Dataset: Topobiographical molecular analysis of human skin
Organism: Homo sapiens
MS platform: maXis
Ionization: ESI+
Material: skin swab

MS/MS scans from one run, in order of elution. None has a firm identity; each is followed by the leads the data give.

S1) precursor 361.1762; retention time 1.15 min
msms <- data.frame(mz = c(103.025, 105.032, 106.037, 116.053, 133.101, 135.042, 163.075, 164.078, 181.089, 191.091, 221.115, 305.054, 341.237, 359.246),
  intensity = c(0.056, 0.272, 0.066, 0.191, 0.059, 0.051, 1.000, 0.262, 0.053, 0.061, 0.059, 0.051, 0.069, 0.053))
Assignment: Ion formula probably C19H25N2O5+. Another ion of the same compound would help confirm this.
Fragment ions: 105.032 = C7H5O+; 133.101 = C10H13+; 135.042 = C8H7O2+; 163.075 = C10H11O2+; 191.091 = C8H15O5+; 221.115 = C13H17O3+

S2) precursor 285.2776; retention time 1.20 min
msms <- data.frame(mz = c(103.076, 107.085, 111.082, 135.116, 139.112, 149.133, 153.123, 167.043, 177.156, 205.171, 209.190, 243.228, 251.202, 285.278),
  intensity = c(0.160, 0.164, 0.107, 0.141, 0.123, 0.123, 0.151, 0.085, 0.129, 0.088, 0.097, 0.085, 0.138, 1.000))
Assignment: Ion formula probably C18H37O2+. This scan alone may not settle the call.

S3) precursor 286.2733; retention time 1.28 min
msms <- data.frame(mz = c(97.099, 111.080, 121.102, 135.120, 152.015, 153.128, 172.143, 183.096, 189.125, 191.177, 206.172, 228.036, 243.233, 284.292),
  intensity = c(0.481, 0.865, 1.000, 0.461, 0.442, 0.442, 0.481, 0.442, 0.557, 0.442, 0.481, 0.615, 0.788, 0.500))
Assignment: Ion formula probably C17H36NO2+.

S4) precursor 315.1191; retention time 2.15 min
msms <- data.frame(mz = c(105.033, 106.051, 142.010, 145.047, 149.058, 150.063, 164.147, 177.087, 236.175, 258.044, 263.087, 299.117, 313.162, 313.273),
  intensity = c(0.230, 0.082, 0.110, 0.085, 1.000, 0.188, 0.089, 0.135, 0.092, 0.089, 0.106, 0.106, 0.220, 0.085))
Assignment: Likely Diethylene glycol dibenzoate, O=C(OCCOCCOC(=O)c1ccccc1)c1ccccc1 (C18H18O5, [M+H]+). This scan alone may not settle the call.
Fragment ions: 105.033 = C7H5O+ benzoyl; 145.047 = C6H9O4+; 149.058 = C9H9O2+; 263.087 = C14H15O5+ (loss of C4H4)
Ranked candidates for C18H18O5 [M+H]+: Diethylene glycol dibenzoate, O=C(OCCOCCOC(=O)c1ccccc1)c1ccccc1 0.81; other 0.19

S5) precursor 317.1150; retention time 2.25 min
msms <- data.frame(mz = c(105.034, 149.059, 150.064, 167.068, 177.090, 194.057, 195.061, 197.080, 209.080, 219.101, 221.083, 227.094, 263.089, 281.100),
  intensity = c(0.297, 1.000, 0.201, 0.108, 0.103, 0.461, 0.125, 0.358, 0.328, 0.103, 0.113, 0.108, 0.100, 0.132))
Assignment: Ion formula probably C15H22ClO5+. The call may need more than this one scan.
Fragment ions: 105.034 = C7H5O+; 149.059 = C9H9O2+; 167.068 = C9H11O3+; 177.090 = C11H13O2+; 197.080 = C10H13O4+; 209.080 = C11H13O4+; 219.101 = C13H15O3+ (loss of C2H7ClO2)

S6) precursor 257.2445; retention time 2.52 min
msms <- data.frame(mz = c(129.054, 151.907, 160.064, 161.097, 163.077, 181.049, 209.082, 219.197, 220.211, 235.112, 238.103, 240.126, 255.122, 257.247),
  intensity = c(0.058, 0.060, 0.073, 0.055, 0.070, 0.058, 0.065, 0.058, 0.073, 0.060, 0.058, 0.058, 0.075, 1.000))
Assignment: Ion formula probably C16H33O2+. This scan alone may not settle the call.

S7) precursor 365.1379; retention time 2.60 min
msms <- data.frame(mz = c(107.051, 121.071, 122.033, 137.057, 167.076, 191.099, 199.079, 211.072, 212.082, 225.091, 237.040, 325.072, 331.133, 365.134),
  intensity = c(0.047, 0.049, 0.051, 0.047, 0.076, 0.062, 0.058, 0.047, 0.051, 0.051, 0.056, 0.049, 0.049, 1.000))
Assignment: Ion formula probably C20H22NaO5+. Another ion of the same compound would help confirm this.

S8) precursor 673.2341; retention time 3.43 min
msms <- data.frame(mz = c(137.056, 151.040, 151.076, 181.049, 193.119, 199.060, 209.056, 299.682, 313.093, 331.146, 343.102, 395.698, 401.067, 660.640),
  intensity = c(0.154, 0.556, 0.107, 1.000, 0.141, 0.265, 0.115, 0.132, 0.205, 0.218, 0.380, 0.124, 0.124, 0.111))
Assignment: Ion formula probably C30H41O17+.
Fragment ions: 151.076 = C9H11O2+; 181.049 = C9H9O4+; 199.060 = C9H11O5+; 209.056 = C14H9O2+; 313.093 = C14H17O8+; 331.146 = C26H19+; 343.102 = C15H19O9+; 401.067 = C16H17O12+

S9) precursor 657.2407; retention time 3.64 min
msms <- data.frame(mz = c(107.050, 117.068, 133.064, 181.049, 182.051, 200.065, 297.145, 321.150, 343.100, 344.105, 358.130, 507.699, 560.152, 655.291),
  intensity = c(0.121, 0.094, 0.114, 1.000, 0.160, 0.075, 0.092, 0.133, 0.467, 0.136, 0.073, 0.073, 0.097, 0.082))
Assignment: Ion formula probably C30H41O16+.
Fragment ions: 107.050 = C7H7O+; 117.068 = C9H9+; 133.064 = C9H9O+; 181.049 = C9H9O4+; 297.145 = C19H21O3+; 343.100 = C15H19O9+

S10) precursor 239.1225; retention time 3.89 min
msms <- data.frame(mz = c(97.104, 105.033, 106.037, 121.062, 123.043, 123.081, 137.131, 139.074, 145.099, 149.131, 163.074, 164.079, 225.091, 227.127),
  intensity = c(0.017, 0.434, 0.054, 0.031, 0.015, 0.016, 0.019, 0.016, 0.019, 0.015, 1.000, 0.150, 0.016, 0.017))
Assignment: Ion formula probably C11H20NaO4+.

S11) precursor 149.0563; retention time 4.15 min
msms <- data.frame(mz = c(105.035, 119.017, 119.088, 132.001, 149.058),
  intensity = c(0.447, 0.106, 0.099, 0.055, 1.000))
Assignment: Ion formula probably C7H10NaO2+. This scan alone may not settle the call.

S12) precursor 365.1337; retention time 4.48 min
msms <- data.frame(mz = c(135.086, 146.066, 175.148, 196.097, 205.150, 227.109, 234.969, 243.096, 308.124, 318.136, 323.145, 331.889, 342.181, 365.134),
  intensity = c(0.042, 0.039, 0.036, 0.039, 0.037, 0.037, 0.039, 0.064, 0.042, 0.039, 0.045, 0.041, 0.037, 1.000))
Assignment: Ion formula probably C20H22NaO5+. Another ion of the same compound would help confirm this.

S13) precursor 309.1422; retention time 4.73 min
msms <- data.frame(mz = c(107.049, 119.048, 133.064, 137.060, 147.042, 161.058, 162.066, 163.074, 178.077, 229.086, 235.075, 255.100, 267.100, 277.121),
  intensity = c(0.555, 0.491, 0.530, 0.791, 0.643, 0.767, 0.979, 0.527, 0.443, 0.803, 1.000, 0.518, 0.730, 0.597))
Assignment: Reads as calcium adduct ion (CaC12H29O4S+).

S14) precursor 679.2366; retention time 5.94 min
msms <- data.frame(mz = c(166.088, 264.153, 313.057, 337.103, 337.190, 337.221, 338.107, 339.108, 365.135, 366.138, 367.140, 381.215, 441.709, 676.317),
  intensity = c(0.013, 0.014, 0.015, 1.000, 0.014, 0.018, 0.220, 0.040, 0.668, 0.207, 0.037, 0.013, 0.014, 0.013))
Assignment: Ion formula probably C35H35N8O5S+. This scan alone may not settle the call.
Ranked candidates for C35H34N8O5S [M+H]+: [C-]#[N+]C(=Cc1cc2c(s1)-c1ccc(N(C)CCOC(=O)NCc3ccc(COc4nc(N)nc5nc[nH]c45)cc3)cc1C2(C)C)C(=O)OC 0.21; COC(=O)C(C#N)=Cc1cc2c(s1)-c1ccc(N(C)CCOC(=O)NCc3ccc(COc4nc(N)nc5nc[nH]c45)cc3)cc1C2(C)C 0.11; other 0.68

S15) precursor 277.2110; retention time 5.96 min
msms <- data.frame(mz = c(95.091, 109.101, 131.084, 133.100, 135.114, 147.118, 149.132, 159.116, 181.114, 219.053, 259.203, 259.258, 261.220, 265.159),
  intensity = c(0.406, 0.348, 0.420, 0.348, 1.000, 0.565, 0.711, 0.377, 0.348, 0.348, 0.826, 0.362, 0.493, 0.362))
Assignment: Ion formula probably C16H30NaO2+. Another ion of the same compound would help confirm this.
